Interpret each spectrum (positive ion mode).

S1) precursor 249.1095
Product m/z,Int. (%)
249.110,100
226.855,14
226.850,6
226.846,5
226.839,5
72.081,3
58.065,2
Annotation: By mass alone: 72.081 C4H10N+, 58.065 C3H8N+. No formula scored well. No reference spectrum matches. Collision energy 30.

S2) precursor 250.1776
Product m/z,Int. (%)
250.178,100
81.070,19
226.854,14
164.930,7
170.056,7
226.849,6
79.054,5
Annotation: By mass alone: 81.070 C6H9+. No formula scored well. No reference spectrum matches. Collision energy 30.

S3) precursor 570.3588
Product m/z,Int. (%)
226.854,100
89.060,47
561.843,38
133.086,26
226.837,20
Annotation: By mass alone: 133.086 C6H13O3+, 89.060 C4H9O2+. Commonly read as 133.086 (polyethylene glycol unit), 89.060 (polyethylene glycol unit), though other structures fit. No formula scored well. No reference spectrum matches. Collision energy 30.
